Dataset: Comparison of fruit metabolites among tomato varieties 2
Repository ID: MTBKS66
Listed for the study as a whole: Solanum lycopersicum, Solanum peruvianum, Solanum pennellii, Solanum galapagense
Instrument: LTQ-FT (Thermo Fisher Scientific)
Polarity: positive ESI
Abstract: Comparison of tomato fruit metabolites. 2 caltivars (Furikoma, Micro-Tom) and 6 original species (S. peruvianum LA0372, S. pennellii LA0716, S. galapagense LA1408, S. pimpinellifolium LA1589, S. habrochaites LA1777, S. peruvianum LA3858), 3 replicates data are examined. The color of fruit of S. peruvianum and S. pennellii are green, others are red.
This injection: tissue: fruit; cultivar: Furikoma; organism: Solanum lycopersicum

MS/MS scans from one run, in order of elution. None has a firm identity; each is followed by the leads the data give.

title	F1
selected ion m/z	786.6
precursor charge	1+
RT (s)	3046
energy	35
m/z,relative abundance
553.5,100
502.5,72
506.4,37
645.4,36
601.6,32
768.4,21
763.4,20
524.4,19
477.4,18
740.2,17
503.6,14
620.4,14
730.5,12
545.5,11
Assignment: Tentative composition C44H85NO8P+. (p = 0.57)

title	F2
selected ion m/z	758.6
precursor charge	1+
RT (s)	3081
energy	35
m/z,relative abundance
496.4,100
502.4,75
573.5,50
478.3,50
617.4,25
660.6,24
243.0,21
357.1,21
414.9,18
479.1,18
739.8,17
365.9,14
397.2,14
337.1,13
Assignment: Tentative composition C42H81NO8P+. A better scan would help confirm this. (p = 0.75)

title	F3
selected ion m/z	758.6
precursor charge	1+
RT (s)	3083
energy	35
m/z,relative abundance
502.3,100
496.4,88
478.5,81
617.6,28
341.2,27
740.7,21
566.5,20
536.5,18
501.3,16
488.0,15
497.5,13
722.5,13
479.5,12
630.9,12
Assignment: Tentative composition C42H81NO8P+. A better scan would help confirm this. (p = 0.75)

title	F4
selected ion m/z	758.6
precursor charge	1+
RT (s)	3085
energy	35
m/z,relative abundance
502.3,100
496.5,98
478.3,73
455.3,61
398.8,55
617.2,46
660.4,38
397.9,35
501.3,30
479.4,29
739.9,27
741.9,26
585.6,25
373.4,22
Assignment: Tentative composition C42H81NO8P+. A better scan would help confirm this.

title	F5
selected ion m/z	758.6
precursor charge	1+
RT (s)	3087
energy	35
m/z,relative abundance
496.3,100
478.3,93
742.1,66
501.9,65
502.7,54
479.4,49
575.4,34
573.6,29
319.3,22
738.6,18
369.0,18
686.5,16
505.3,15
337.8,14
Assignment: Tentative composition C42H81NO8P+. A better scan would help confirm this.

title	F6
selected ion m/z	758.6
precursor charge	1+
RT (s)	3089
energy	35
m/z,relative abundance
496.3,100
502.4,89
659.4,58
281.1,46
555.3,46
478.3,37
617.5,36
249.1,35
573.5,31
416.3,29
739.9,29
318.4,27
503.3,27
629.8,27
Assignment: Tentative composition C42H81NO8P+. A better scan would help confirm this.

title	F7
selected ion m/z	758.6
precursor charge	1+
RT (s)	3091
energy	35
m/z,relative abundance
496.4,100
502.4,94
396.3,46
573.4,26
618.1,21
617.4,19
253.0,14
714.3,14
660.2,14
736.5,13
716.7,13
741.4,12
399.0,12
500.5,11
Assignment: Tentative composition C42H81NO8P+. (p = 0.61)

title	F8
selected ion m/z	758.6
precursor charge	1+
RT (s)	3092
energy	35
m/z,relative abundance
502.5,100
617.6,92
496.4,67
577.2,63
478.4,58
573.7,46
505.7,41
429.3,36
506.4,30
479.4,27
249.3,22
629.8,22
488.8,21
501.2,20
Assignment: Tentative composition C42H81NO8P+.

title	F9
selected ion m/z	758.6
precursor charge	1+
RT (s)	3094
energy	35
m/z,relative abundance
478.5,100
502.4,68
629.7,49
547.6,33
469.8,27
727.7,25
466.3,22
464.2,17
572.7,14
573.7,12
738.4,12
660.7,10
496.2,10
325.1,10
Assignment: Tentative composition C42H81NO8P+. A better scan would help confirm this.

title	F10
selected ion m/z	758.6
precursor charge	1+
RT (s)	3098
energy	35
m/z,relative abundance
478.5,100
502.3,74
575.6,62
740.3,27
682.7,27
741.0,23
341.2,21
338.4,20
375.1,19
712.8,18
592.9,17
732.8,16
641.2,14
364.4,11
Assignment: Tentative composition C42H81NO8P+. A better scan would help confirm this.

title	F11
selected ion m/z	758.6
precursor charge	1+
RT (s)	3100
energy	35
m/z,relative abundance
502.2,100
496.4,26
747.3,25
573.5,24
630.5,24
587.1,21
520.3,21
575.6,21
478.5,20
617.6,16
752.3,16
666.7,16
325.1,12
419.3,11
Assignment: Tentative composition C42H81NO8P+. A better scan would help confirm this.

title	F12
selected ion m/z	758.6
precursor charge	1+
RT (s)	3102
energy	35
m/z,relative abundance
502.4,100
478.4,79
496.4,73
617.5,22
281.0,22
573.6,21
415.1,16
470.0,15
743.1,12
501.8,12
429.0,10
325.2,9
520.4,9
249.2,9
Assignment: Tentative composition C42H81NO8P+. A better scan would help confirm this. (p = 0.75)

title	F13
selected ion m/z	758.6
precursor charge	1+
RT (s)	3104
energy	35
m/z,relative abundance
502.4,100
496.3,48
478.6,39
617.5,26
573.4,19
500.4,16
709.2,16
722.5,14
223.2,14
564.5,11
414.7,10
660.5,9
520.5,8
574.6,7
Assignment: Tentative composition C42H81NO8P+. A better scan would help confirm this. (p = 0.75)

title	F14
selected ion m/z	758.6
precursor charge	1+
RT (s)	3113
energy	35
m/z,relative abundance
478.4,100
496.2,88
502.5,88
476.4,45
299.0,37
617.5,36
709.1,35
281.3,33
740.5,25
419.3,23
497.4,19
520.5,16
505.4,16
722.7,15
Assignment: Tentative composition C42H81NO8P+.

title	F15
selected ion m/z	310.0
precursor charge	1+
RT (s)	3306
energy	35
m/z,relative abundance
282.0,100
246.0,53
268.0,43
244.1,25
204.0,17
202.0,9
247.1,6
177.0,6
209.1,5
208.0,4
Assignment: Reads as inorganic or metal-containing ion. A better scan would help confirm this. (p = 0.78)

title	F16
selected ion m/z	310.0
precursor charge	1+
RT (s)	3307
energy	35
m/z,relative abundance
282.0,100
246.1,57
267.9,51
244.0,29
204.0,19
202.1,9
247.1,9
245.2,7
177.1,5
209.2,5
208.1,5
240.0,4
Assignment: Reads as inorganic or metal-containing ion. A better scan would help confirm this. (p = 0.78)

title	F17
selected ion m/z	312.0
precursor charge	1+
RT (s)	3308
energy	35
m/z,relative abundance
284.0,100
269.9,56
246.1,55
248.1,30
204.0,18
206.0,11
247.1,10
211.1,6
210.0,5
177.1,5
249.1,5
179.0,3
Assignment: Reads as inorganic or metal-containing ion. A better scan would help confirm this. (p = 0.78)

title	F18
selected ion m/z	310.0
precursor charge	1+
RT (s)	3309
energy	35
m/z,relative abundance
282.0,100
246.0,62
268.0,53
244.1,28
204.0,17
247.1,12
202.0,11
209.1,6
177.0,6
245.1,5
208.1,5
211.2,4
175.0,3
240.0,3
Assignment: Reads as inorganic or metal-containing ion. A better scan would help confirm this. (p = 0.78)

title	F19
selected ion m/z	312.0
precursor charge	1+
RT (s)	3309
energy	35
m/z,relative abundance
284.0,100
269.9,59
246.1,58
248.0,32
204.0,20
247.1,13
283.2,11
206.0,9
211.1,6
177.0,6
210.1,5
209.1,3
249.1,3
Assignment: Reads as inorganic or metal-containing ion. A better scan would help confirm this. (p = 0.78)

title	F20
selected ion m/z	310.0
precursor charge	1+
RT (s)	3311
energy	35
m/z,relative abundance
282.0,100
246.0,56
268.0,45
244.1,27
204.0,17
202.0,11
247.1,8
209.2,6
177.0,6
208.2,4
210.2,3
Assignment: Reads as inorganic or metal-containing ion. A better scan would help confirm this. (p = 0.78)

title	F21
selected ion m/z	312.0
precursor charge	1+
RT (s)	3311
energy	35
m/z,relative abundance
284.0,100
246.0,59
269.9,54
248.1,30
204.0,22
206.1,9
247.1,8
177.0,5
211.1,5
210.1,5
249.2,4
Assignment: Reads as inorganic or metal-containing ion. (p = 0.80)

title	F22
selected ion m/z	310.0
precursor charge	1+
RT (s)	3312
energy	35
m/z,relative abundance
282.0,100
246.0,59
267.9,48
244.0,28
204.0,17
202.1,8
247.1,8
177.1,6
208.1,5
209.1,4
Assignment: Reads as inorganic or metal-containing ion. A better scan would help confirm this. (p = 0.78)

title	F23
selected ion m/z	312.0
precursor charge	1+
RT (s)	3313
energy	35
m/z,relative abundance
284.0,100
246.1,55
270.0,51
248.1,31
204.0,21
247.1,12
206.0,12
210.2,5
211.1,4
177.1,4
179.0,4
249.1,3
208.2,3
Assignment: Reads as inorganic or metal-containing ion. A better scan would help confirm this. (p = 0.78)

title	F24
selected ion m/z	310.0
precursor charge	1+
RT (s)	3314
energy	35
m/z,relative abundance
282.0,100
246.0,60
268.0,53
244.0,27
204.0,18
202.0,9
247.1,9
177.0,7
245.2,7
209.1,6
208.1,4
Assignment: Reads as inorganic or metal-containing ion. A better scan would help confirm this. (p = 0.78)

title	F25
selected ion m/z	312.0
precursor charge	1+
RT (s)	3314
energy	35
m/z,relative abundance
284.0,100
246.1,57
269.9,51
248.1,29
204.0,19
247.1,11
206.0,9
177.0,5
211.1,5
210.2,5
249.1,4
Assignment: Reads as inorganic or metal-containing ion. (p = 0.80)

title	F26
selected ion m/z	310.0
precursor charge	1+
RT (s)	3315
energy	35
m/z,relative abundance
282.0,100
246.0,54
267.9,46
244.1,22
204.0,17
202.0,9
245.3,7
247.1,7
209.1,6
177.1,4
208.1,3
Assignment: Reads as inorganic or metal-containing ion. A better scan would help confirm this. (p = 0.78)

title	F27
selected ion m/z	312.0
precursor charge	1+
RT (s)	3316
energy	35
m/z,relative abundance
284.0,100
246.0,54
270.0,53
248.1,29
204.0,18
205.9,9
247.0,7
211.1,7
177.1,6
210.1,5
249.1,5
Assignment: Reads as inorganic or metal-containing ion. A better scan would help confirm this. (p = 0.78)

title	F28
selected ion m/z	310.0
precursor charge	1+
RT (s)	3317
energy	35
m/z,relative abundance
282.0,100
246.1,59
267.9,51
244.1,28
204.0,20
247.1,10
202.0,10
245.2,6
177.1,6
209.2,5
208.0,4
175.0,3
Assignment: Reads as inorganic or metal-containing ion. A better scan would help confirm this. (p = 0.78)

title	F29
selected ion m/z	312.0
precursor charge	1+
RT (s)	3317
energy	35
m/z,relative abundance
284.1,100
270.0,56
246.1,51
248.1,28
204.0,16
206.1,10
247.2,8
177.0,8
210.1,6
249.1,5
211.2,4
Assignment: Reads as inorganic or metal-containing ion. A better scan would help confirm this. (p = 0.78)
